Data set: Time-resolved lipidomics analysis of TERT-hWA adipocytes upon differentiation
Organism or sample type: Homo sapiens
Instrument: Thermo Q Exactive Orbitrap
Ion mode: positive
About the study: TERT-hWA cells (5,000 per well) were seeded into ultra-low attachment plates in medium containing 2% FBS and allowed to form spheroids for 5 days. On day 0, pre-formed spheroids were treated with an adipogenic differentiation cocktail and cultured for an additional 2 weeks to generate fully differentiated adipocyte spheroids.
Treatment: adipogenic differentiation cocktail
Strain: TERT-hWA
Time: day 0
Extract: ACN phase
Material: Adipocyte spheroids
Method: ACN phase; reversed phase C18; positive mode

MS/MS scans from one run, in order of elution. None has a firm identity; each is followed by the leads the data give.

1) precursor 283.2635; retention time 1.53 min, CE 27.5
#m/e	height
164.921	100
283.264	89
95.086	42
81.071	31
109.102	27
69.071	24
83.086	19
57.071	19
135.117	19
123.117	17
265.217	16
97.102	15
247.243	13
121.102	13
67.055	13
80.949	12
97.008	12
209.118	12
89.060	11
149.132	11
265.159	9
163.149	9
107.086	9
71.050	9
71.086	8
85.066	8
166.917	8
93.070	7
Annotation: Likely formula C18H34O2 ([M+H]+, ion C18H35O2+). Confidence 0.91. The spectrum may be mixed.
Fragment ions: m/z 57.071 C4H9+; m/z 67.055 C5H7+; m/z 69.071 C5H9+; m/z 71.050 C4H7O+; m/z 71.086 C5H11+; m/z 81.071 C6H9+; m/z 83.086 C6H11+; m/z 85.066 C5H9O+; m/z 93.070 C7H9+; m/z 95.086 C7H11+; m/z 97.102 C7H13+; m/z 107.086 C8H11+; m/z 109.102 C8H13+; m/z 121.102 C9H13+; m/z 123.117 C9H15+; m/z 135.117 C10H15+; m/z 149.132 C11H17+; m/z 247.243 C18H31+ (2 H2O lost); m/z 283.264 C18H35O2+ precursor

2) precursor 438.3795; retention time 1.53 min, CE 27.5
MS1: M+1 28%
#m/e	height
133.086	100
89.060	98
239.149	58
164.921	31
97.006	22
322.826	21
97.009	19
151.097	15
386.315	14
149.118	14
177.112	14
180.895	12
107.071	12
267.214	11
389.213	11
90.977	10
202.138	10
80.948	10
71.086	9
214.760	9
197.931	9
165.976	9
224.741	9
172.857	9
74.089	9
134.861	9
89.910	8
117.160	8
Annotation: Likely formula C23H48O6 ([M+NH4]+, ion C23H52NO6+). Class: Organooxygen compounds. Confidence 0.90.
Fragment ions: m/z 71.086 C5H11+; m/z 107.071 C4H11O3+; m/z 149.118 C7H17O3+; m/z 151.097 C6H15O4+; m/z 239.149 C10H23O6+
Candidates for C23H48O6 [M+NH4]+, with the chance of each: 2-[2-[2-[2-(2-tridecoxyethoxy)ethoxy]ethoxy]ethoxy]ethanol, CCCCCCCCCCCCCOCCOCCOCCOCCOCCO, p=0.31; CCCCCCCCCCCC(C)OCCOCCOCCOCCOCCO (in silico), p=0.05; not listed, p=0.64

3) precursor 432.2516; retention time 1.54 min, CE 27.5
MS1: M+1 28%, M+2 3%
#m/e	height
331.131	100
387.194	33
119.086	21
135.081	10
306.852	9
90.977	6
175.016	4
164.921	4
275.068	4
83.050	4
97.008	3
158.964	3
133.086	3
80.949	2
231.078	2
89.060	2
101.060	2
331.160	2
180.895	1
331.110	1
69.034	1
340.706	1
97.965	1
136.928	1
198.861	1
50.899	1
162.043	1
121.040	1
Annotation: Mass differences fit C2H7N to 387.194. Candidate ion formulas, none certain: C21H39NO6P+ 0.71. Assuming C21H39NO6P+: fragments: 387.194 C19H32O6P+, 331.131 C15H24O6P+, 175.016 C6H8O4P+, 135.081 C9H11O+, 119.086 C9H11+. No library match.

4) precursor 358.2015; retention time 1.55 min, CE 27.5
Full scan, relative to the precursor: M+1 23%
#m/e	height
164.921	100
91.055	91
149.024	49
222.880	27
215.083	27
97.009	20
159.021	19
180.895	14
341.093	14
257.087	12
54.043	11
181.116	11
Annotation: Ion formula probably C21H28NO4+. This scan alone may not settle the call. Some main peaks are unassigned, so the spectrum may be mixed.

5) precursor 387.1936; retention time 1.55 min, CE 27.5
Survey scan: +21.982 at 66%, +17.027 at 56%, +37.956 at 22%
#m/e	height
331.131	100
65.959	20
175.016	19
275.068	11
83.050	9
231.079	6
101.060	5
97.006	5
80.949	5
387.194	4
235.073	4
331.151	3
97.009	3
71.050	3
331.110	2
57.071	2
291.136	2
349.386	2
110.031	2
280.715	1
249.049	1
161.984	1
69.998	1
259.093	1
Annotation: Mass differences fit C4H8 to 331.131. By mass alone: 101.060 C5H9O2+. Candidate ion formulas, none certain: C19H32O6P+ 0.43. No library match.

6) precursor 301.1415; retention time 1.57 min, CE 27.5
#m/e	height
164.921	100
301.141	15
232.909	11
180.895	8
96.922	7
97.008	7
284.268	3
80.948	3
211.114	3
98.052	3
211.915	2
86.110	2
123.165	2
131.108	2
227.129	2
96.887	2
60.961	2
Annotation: Composition C16H22NaO4+; not identified further. This ion alone may not settle the call. Some main peaks are unassigned, so the spectrum may be mixed. The spectrum may be mixed.

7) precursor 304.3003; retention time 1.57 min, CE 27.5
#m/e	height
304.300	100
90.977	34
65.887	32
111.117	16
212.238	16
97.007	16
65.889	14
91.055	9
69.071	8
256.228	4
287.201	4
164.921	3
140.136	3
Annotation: Ion formula probably C21H38N+. The spectrum may be mixed.

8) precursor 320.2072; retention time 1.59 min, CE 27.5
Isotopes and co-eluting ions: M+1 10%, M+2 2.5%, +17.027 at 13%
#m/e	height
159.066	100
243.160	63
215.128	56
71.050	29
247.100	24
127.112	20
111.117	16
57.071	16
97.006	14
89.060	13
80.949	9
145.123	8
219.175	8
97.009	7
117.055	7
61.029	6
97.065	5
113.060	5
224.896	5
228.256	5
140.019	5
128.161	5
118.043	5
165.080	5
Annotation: Ion formula probably C15H30NO6+.
Fragment ions: m/z 57.071 C4H9+; m/z 61.029 C2H5O2+; m/z 71.050 C4H7O+; m/z 89.060 C4H9O2+; m/z 97.065 C6H9O+; m/z 111.117 C8H15+; m/z 113.060 C6H9O2+; m/z 117.055 C5H9O3+; m/z 127.112 C8H15O+; m/z 145.123 C8H17O2+; m/z 159.066 C7H11O4+; m/z 215.128 C11H19O4+; m/z 243.160 C13H23O4+ (C2H7NO2 lost)

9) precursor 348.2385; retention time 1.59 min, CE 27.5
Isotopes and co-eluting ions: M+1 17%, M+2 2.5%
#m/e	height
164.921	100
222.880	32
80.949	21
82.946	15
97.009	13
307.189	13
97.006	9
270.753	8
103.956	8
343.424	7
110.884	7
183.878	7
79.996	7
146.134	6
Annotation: Ion formula probably C17H34NO6+. This spectrum alone may not be enough to confirm it. Some main peaks are unassigned, so the spectrum may be mixed.

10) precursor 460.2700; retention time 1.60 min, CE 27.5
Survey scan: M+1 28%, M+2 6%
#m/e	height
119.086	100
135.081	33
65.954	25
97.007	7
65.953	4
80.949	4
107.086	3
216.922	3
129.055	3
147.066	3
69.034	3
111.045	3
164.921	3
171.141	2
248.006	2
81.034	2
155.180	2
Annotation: Candidate ion formulas, none certain: C26H38NO6+ 0.74. Assuming C26H38NO6+: fragment formulas: 135.081 C9H11O+, 119.086 C9H11+. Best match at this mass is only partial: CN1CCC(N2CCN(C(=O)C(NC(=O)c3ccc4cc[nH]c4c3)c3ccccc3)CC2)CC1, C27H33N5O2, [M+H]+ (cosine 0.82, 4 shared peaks).

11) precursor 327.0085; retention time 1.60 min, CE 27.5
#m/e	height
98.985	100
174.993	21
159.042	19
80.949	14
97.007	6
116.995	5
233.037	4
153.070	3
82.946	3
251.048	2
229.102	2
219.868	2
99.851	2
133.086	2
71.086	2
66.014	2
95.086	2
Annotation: Ion formula probably C9H19Cl3O4P+. The spectrum may be mixed.

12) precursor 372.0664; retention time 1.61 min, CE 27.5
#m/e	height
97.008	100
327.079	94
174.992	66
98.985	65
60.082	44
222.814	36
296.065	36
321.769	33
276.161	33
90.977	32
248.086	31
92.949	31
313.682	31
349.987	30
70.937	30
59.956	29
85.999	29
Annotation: Likely inorganic or metal-containing ion. This scan alone may not settle the call. Confidence 0.78. The spectrum may be mixed.

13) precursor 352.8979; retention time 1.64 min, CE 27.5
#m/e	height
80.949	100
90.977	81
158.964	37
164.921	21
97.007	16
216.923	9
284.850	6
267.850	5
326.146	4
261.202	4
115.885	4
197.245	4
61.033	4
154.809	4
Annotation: Likely inorganic or metal-containing ion. Confidence 0.80. The spectrum may be mixed.

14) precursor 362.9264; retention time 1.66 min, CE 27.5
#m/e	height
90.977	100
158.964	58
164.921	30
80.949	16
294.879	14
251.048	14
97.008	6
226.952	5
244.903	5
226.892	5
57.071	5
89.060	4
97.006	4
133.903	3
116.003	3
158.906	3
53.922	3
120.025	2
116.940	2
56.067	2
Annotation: Likely inorganic or metal-containing ion. Confidence 0.80. The spectrum may be mixed.

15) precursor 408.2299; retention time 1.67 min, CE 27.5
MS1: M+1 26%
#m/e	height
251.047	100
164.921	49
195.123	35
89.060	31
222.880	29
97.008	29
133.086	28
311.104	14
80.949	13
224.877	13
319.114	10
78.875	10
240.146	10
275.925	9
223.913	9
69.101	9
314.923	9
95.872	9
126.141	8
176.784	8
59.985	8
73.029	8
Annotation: By mass alone: 133.086 C6H13O3+, 89.060 C4H9O2+. Often a marker: 133.086 (polyethylene glycol unit), 89.060 (polyethylene glycol unit); isomers are possible. No formula scored well. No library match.

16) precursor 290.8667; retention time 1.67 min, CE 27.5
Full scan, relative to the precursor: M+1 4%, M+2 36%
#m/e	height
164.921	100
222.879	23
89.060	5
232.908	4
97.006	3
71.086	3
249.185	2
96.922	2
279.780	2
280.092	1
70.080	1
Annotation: Likely inorganic or metal-containing ion. Confidence 0.80.

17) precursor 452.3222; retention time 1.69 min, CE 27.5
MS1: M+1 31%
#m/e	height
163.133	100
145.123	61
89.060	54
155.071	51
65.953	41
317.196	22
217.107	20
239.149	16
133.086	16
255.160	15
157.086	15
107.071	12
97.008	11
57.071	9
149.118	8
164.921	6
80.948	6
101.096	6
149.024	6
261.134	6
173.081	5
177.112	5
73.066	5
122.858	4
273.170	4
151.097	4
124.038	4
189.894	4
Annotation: [M+NH4]+ of C22H42O8, probably Bis[2-(2-butoxyethoxy)ethyl] hexandioate, CCCCOCCOCCOC(=O)CCCCC(=O)OCCOCCOCCCC. Confidence 0.70.
Fragment ions: m/z 57.071 C4H9+; m/z 73.066 C4H9O+; m/z 89.060 C4H9O2+; m/z 101.096 C6H13O+; m/z 107.071 C4H11O3+; m/z 133.086 C6H13O3+; m/z 145.123 C8H17O2+; m/z 149.024 C8H5O3+; m/z 149.118 C7H17O3+; m/z 151.097 C6H15O4+; m/z 155.071 C8H11O3+; m/z 157.086 C8H13O3+; m/z 163.133 C8H19O3+; m/z 173.081 C8H13O4+; m/z 177.112 C8H17O4+; m/z 217.107 C10H17O5+; m/z 239.149 C10H23O6+
Candidates for C22H42O8 [M+NH4]+, with the chance of each: Bis[2-(2-butoxyethoxy)ethyl] hexandioate, CCCCOCCOCCOC(=O)CCCCC(=O)OCCOCCOCCCC, p=0.70; not listed, p=0.30

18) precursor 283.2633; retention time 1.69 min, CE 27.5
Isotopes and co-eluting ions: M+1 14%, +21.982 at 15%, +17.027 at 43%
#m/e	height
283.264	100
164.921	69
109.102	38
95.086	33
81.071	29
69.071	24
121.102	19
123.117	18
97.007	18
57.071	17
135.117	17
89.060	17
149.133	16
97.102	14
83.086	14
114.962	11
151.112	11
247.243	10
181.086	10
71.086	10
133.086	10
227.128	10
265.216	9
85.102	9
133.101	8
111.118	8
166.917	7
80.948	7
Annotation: Likely formula C18H34O2 ([M+H]+, ion C18H35O2+). Confidence 0.91.
Fragment ions: m/z 57.071 C4H9+; m/z 69.071 C5H9+; m/z 71.086 C5H11+; m/z 81.071 C6H9+; m/z 83.086 C6H11+; m/z 85.102 C6H13+; m/z 95.086 C7H11+; m/z 97.102 C7H13+; m/z 109.102 C8H13+; m/z 111.118 C8H15+; m/z 121.102 C9H13+; m/z 123.117 C9H15+; m/z 133.101 C10H13+; m/z 135.117 C10H15+; m/z 149.133 C11H17+; m/z 151.112 C10H15O+; m/z 247.243 C18H31+ (2 H2O lost); m/z 283.264 C18H35O2+ precursor

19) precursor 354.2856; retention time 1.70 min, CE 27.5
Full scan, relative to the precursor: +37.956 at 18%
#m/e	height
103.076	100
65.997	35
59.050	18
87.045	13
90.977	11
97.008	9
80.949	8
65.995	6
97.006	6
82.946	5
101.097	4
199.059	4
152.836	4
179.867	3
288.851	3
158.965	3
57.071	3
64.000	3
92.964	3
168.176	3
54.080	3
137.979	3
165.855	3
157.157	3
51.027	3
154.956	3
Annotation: Ion formula probably C17H40NO6+. Class: Organooxygen compounds. Confidence 0.85.
Fragment ions: m/z 59.050 C3H7O+; m/z 87.045 C4H7O2+; m/z 103.076 C5H11O2+
